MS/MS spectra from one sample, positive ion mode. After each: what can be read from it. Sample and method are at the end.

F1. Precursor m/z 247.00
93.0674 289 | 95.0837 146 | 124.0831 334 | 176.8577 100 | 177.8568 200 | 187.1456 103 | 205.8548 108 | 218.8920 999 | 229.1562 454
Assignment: Likely inorganic or metal-containing ion. This scan alone may not settle the call. Confidence 0.78. Elutes at 1046 s.

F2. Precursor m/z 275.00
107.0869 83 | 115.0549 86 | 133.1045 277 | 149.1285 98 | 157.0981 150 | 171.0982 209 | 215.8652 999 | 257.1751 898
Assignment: Likely inorganic or metal-containing ion. This scan alone may not settle the call. Confidence 0.78. Elutes at 1046 s.

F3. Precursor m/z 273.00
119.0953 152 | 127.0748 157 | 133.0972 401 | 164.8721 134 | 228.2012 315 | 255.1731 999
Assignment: Likely inorganic or metal-containing ion. This scan alone may not settle the call. Confidence 0.78. Elutes at 1046 s.

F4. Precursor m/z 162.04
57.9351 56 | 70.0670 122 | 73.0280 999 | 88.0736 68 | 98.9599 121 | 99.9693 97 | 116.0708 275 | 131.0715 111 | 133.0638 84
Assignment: Low-mass fragments fit 73.0280 C3H5O2+. No confident formula. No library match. Elutes at 1047 s.

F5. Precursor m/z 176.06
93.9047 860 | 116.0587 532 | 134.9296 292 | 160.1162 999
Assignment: Likely inorganic or metal-containing ion. This scan alone may not settle the call. Confidence 0.78. Elutes at 1047 s.

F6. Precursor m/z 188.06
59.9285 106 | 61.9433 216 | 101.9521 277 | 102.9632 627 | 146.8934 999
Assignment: Likely inorganic or metal-containing ion. This scan alone may not settle the call. Confidence 0.78. Elutes at 1047 s.

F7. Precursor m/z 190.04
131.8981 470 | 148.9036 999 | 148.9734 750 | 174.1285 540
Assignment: Likely inorganic or metal-containing ion. This scan alone may not settle the call. Confidence 0.78. Elutes at 1047 s.

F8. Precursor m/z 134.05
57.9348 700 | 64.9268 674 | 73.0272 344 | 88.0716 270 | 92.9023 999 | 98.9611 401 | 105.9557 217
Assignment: Likely inorganic or metal-containing ion. Confidence 0.80. Elutes at 1047 s.

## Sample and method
Sample origin: Mus musculus
Acquired on: ABI Sciex 5600 TripleTOF
Sample metadata: genotype: Ahr heterozygous (Ahr+/-); material: serum; treatment: none (chow diet); chromatography: Reversed phase; ACQUITY UPLC BEH C18 (100 x 2.1mm,1.7um)
Title: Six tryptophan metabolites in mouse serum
